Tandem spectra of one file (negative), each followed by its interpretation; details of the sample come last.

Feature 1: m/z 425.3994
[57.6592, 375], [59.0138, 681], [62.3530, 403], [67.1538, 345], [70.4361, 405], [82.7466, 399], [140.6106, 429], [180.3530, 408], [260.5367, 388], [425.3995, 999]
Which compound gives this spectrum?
Best ion formula, uncertain: C27H53O3-. A better scan would help confirm this. Much of the strong signal is not assigned to this ion. The spectrum may be mixed. Retention time: 11.1 min. Collision energy 30.

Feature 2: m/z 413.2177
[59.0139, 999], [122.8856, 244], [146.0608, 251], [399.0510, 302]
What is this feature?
Best ion formula, uncertain: C21H33O8-. Estimated probability 0.56. The spectrum may be mixed. Retention time: 11.1 min. Collision energy 30.
Fragment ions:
- 59.0139 C2H3O2-

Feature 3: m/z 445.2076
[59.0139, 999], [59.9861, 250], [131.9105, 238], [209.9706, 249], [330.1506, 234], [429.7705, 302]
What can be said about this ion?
Best ion formula, uncertain: C21H33O10-. A better scan would help confirm this. Estimated probability 0.83. The spectrum may be mixed. Retention time: 11.1 min. Collision energy 30.
Fragment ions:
- 59.0139 C2H3O2-

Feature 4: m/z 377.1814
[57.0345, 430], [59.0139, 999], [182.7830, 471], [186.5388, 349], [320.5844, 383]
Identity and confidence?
Best ion formula, uncertain: C17H29O9-. Estimated probability 0.64. The spectrum may be mixed. Retention time: 11.1 min. Collision energy 30.
Fragment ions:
- 59.0139 C2H3O2-
- 57.0345 C3H5O-

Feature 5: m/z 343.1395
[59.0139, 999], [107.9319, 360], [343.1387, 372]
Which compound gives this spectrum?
The ion is C16H23O8-. A better scan would help confirm this. Estimated probability 0.97. The spectrum may be mixed. Retention time: 11.1 min. Collision energy 30.
Fragment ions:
- 343.1387 precursor
- 59.0139 C2H3O2-

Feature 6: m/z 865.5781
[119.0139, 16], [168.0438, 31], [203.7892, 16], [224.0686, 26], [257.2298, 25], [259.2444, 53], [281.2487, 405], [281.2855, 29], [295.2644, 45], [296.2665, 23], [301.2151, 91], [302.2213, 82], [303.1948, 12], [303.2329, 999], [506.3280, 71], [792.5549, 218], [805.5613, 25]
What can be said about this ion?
Best ion formula, uncertain: C48H83NO10P-. Retention time: 11.1 min. Collision energy 30.

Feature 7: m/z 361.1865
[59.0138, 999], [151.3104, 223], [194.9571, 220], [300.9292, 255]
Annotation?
The ion is C17H29O8-. Estimated probability 0.93. The spectrum may be mixed. Retention time: 11.1 min. Collision energy 30.
Fragment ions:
- 59.0138 C2H3O2-

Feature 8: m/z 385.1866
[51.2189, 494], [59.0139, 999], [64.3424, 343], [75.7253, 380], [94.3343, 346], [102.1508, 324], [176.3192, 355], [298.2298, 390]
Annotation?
Best ion formula, uncertain: C19H29O8-. A better scan would help confirm this. Much of the strong signal is not assigned to this ion. The spectrum may be mixed. Retention time: 11.1 min. Collision energy 30.

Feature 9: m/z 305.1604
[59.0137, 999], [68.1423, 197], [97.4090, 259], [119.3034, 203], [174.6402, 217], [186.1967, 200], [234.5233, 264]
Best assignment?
The ion is C14H25O7-. A better scan would help confirm this. Retention time: 11.0 min. Collision energy 30.

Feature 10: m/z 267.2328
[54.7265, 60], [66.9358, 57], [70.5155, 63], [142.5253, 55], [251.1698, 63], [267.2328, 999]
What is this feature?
Best ion formula, uncertain: C17H31O2-. A better scan would help confirm this. Retention time: 11.1 min. Collision energy 30.

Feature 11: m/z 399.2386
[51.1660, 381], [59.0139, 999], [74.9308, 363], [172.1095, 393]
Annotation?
Best ion formula, uncertain: C21H35O7-. The spectrum may be mixed. Retention time: 11.1 min. Collision energy 30.

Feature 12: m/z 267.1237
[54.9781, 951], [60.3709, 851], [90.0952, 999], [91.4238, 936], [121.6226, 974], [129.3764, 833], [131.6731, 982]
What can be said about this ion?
Best ion formula, uncertain: C14H19O5-. Another ion of the same compound would help confirm this. The spectrum may be mixed. Retention time: 11.1 min. Collision energy 30.

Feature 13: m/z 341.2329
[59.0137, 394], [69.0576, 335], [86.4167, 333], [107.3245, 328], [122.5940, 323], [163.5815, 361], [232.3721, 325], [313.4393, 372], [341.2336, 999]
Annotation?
The ion is C19H33O5-. A better scan would help confirm this. Much of the strong signal is not assigned to this ion. The spectrum may be mixed. Retention time: 11.1 min. Collision energy 30.

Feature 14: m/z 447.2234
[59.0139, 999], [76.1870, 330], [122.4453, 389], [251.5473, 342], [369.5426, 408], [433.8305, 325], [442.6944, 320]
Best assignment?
The ion is C21H35O10-. A better scan would help confirm this. Much of the strong signal is not assigned to this ion. Retention time: 11.1 min. Collision energy 30.

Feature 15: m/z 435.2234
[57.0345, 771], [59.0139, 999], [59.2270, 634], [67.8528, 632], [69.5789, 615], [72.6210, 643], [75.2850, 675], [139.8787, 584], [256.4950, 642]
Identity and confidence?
Best ion formula, uncertain: C20H35O10-. A better scan would help confirm this. Much of the strong signal is not assigned to this ion. Retention time: 11.1 min. Collision energy 30.

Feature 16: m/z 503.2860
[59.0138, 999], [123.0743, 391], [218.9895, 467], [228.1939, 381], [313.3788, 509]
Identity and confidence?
Best ion formula, uncertain: C25H43O10-. Another ion of the same compound would help confirm this. Much of the strong signal is not assigned to this ion. The spectrum may be mixed. Retention time: 11.0 min. Collision energy 30.

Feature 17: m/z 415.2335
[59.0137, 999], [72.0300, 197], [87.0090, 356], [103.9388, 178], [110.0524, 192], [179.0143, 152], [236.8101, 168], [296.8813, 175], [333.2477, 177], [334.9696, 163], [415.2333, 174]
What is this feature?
The ion is C21H35O8-. A better scan would help confirm this. Estimated probability 0.96. The spectrum may be mixed. Retention time: 11.1 min. Collision energy 30.
Fragment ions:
- 415.2333 precursor
- 87.0090 C3H3O3-
- 59.0137 C2H3O2-

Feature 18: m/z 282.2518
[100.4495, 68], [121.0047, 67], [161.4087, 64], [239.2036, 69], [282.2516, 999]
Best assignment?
Best ion formula, uncertain: C18H33O2-. What was isolated is the M+1 isotope of that ion. Retention time: 11.1 min. Collision energy 30.

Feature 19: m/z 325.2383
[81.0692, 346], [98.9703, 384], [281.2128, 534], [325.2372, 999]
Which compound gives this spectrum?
Best ion formula, uncertain: C19H33O4-. The spectrum may be mixed. Retention time: 11.1 min. Collision energy 30.

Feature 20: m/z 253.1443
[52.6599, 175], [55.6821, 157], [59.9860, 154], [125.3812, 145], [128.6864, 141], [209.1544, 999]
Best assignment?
Ion C14H21O4-, likely [M-H]- of C14H22O4; structure open. Estimated probability 0.71. The spectrum may be mixed. Retention time: 11.1 min. Collision energy 30.
Possible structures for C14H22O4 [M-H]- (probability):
- C=C1C(=O)OC(CCCCCCCC)C1C(=O)O (12%)
- something else (88%)
Fragment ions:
- 209.1544 C13H21O2- loss of CO2

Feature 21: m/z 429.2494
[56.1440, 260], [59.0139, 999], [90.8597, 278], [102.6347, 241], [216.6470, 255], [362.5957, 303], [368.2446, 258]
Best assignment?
The ion is C22H37O8-. A better scan would help confirm this. Much of the strong signal is not assigned to this ion. The spectrum may be mixed. Retention time: 11.1 min. Collision energy 30.

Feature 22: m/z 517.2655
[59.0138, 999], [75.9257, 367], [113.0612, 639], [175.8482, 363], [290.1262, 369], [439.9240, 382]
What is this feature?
Best ion formula, uncertain: C25H41O11-. A better scan would help confirm this. Estimated probability 0.71. The spectrum may be mixed. Retention time: 11.0 min. Collision energy 30.
Fragment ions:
- 113.0612 C6H9O2-
- 59.0138 C2H3O2-

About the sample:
Organism: Caenorhabditis elegans
Mass spectrometer: Thermo Orbitrap ID-X Tribrid
Material: whole worms (day 1 adults)
Method: negative mode lipidomics, C18
Medium: NGM plates with OP50, 51 mM NaCl
Time: day 1 adult
Genotype: wild type
This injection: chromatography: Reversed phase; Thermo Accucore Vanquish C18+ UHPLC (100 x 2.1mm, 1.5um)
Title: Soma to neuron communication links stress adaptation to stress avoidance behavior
